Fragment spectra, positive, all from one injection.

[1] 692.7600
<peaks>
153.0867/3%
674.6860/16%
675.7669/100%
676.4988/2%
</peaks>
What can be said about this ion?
Reads as inorganic or metal-containing ion. This scan alone may not settle the call. tR 70.9 min.

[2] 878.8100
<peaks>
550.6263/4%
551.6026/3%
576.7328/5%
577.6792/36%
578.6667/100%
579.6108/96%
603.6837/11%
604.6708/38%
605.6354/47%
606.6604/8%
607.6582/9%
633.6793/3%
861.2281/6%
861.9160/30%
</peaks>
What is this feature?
The ion is C55H108NO6+. This scan alone may not settle the call. tR 71.1 min.

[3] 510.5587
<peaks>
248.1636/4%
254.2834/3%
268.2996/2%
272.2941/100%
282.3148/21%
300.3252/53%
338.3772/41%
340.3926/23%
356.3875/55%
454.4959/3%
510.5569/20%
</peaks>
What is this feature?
Ion C34H72NO+, likely [M]+ of C34H72NO; structure open. tR 71.2 min.
Annotated peaks: 510.5569: C34H72NO+ (precursor) | 356.3875: C23H50NO+ | 340.3926: C23H50N+ | 338.3772: C23H48N+ | 300.3252: C19H42NO+ | 282.3148: C19H40N+ | 272.2941: C17H38NO+
Candidates for C34H72NO [M]+, with the chance of each: CCCCCCCCCCCCCCCCC[N+](CCO)(CCCC)CCCCCCCCCCC (in silico) 14% | other 86%

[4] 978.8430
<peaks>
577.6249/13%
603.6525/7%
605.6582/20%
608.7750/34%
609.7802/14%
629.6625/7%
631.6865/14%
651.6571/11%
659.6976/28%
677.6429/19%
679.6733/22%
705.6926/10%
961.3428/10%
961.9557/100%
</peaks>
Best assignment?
Best ion formula, uncertain: C63H112NO6+. tR 71.3 min.

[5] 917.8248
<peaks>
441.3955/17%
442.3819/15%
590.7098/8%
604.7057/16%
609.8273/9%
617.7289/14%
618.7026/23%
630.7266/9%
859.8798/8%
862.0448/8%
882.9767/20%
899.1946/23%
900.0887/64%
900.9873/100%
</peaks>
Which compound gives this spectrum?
Best ion formula, uncertain: C57H109N2O6+. This ion alone may not settle the call. tR 71.3 min.

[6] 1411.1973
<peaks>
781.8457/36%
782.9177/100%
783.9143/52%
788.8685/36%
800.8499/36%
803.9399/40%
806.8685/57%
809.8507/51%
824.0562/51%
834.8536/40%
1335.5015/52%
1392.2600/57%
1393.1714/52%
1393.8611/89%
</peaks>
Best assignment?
Best ion formula, uncertain: C98H156NO4+. This ion alone may not settle the call. Some main peaks are unassigned, so the spectrum may be mixed. tR 71.4 min.

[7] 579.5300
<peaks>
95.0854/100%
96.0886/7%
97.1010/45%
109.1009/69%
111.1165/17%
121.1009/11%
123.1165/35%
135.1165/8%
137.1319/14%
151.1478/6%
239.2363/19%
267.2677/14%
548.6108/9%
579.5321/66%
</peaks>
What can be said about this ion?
Tentative formulas, best first: C37H71O4+ 0.27. By mass alone: 151.1478 C11H19+, 137.1319 C10H17+, 135.1165 C10H15+, 123.1165 C9H15+, 121.1009 C9H13+, 111.1165 C8H15+, 109.1009 C8H13+, 97.1010 C7H13+, 95.0854 C7H11+. tR 71.8 min.

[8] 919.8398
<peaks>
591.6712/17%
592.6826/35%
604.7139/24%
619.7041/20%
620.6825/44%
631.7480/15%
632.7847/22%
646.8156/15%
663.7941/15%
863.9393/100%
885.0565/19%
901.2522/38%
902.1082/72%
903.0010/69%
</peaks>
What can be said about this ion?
Best ion formula, uncertain: C57H111N2O6+. This ion alone may not settle the call. tR 71.9 min.

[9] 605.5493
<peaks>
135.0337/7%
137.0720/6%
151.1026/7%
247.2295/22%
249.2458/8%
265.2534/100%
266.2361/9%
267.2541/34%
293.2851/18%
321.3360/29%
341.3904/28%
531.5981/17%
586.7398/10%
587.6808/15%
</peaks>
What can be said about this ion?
The ion is C39H73O4+. This scan alone may not settle the call. tR 71.9 min.

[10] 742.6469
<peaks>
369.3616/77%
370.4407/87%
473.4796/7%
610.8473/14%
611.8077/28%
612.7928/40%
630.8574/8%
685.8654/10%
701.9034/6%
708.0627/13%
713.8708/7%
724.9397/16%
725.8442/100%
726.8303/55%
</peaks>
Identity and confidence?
The ion is C51H84NO2+. This scan alone may not settle the call. tR 72.0 min.

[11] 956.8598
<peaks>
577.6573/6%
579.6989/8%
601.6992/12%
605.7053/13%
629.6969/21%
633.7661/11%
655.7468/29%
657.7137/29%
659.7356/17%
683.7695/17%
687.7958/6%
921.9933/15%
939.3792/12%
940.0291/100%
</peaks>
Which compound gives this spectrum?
Best ion formula, uncertain: C61H114NO6+. This scan alone may not settle the call. tR 72.0 min.

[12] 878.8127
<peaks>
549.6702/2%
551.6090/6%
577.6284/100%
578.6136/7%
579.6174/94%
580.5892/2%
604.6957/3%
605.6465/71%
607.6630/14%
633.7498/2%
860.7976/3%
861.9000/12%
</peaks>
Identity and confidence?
The ion is C55H108NO6+. Likely class: Glycerolipids. This scan alone may not settle the call. tR 72.1 min.
Annotated peaks: 577.6284: C40H81O+ | 551.6090: C38H79O+

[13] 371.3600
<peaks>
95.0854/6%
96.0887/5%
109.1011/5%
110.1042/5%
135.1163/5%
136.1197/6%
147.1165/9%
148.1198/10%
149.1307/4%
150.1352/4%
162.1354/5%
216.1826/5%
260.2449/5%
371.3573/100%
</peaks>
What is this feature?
By mass alone: 147.1165 C11H15+, 135.1163 C10H15+, 109.1011 C8H13+, 95.0854 C7H11+. tR 72.2 min.

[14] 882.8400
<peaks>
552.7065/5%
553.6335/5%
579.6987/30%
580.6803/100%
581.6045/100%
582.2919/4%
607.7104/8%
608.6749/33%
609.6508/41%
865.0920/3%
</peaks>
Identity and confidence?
Best ion formula, uncertain: C55H110NO6+. What was isolated is the M+2 isotope of that ion. tR 72.4 min.

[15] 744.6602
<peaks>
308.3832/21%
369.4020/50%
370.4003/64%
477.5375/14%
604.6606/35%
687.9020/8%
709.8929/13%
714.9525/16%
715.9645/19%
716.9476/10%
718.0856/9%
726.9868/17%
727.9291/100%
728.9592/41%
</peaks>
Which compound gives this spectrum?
Best ion formula, uncertain: C51H86NO2+. This scan alone may not settle the call. tR 72.6 min.

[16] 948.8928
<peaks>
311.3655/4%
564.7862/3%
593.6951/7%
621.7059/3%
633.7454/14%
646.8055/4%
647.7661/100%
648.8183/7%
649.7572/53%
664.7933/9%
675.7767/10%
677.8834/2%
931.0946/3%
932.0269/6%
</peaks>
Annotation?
The ion is C60H118NO6+. This scan alone may not settle the call. tR 72.8 min.

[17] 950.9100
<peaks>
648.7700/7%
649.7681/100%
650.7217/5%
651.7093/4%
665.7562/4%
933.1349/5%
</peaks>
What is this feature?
Best ion formula, uncertain: C60H120NO6+. tR 72.8 min.

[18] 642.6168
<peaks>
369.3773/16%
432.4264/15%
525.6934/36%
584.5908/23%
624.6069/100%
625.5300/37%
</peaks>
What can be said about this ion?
Best ion formula, uncertain: C43H80NO2+. tR 73.0 min.
Annotated peaks: 624.6069: C43H78NO+ (H2O lost)
Candidates for C43H79NO2 [M+H]+, with the chance of each: CCCCCC=CCC=CCCCCCCCCC1(CCCCCCCCC=CCC=CCCCCC)OCC(CCN(C)C)O1 12% | other 88%

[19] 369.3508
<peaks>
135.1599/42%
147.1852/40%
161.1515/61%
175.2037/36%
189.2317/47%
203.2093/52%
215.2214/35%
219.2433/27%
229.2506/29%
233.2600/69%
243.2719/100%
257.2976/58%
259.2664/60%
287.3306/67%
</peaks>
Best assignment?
The ion is C27H45+. This scan alone may not settle the call. Some main peaks are unassigned, so the spectrum may be mixed. tR 73.0 min.

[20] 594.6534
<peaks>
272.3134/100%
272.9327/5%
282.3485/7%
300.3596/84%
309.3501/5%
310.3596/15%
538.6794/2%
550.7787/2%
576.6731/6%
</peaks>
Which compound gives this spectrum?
The ion is C40H84NO+. This scan alone may not settle the call. Some main peaks are unassigned, so the spectrum may be mixed. tR 73.1 min.

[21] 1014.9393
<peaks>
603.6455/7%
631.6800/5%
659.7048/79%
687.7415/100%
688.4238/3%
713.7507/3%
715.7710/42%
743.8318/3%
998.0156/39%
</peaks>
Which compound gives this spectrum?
Ion C65H124NO6+, likely [M+NH4]+ of C65H120O6; structure open. Likely class: Glycerolipids. tR 73.4 min.
Annotated peaks: 715.7710: C50H99O+ | 687.7415: C48H95O+ | 659.7048: C46H91O+ | 603.6455: C42H83O+

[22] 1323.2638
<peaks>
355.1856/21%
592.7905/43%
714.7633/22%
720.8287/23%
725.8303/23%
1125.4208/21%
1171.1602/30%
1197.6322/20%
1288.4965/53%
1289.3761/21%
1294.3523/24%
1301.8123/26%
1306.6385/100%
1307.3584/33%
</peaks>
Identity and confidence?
Best ion formula, uncertain: C90H164NO4+. This ion alone may not settle the call. Some main peaks are unassigned, so the spectrum may be mixed. tR 73.7 min.

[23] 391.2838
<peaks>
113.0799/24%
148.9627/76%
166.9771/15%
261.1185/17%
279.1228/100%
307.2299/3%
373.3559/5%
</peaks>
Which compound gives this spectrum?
Best ion formula, uncertain: C24H39O4+. This scan alone may not settle the call. Some main peaks are unassigned, so the spectrum may be mixed. tR 73.8 min.

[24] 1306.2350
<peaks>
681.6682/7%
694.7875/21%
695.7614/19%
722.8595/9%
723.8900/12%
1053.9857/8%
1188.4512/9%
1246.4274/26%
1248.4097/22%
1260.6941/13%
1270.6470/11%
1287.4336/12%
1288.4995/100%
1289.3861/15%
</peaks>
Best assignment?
Best ion formula, uncertain: C90H161O4+. This ion alone may not settle the call. tR 73.9 min.

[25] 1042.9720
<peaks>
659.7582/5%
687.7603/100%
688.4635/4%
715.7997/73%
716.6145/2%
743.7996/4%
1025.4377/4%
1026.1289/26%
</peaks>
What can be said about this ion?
Best ion formula, uncertain: C67H128NO6+. tR 73.9 min.
Annotated peaks: 743.7996: C52H103O+ | 715.7997: C51H103+

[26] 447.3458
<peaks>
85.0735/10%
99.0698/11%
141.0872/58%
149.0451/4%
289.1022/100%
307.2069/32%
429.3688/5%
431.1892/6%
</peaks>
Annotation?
Best ion formula, uncertain: C28H47O4+. Some main peaks are unassigned, so the spectrum may be mixed. tR 74.1 min.

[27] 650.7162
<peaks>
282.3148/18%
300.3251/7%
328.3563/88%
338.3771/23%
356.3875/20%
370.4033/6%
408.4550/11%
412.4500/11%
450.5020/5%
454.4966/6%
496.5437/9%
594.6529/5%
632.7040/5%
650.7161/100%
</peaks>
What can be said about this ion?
Best ion formula, uncertain: C44H92NO+. tR 74.2 min.
Annotated peaks: 650.7161: C44H92NO+ (precursor) | 632.7040: C44H90N+ (H2O lost) | 594.6529: C40H84NO+ (C4H8 lost) | 496.5437: C33H70NO+ | 454.4966: C30H64NO+ | 450.5020: C31H64N+ | 412.4500: C27H58NO+ | 408.4550: C28H58N+ | 370.4033: C24H52NO+ | 356.3875: C23H50NO+ | 338.3771: C23H48N+ | 328.3563: C21H46NO+ | 300.3251: C19H42NO+ | 282.3148: C19H40N+

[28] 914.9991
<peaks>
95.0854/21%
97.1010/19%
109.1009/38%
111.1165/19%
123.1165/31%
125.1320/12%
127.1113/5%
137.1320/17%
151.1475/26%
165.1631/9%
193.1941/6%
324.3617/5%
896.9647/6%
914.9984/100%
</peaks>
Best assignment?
By mass alone: 151.1475 C11H19+, 137.1320 C10H17+, 125.1320 C9H17+, 123.1165 C9H15+, 111.1165 C8H15+, 109.1009 C8H13+, 97.1010 C7H13+, 95.0854 C7H11+. tR 74.4 min.

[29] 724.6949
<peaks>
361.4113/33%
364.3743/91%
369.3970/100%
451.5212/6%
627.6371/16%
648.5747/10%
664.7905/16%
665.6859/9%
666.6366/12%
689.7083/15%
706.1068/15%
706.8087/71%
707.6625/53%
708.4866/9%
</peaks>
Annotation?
Best ion formula, uncertain: C49H90NO2+. tR 74.4 min.

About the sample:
Organism: Homo sapiens
MS platform: LTQ Orbitrap Velos
This injection: method: lipidomics LC-MS/MS, HSST3 column, positive mode; time: 36 h; material: primary lung fibroblasts; treatment: icMERS-CoV infection
Dataset: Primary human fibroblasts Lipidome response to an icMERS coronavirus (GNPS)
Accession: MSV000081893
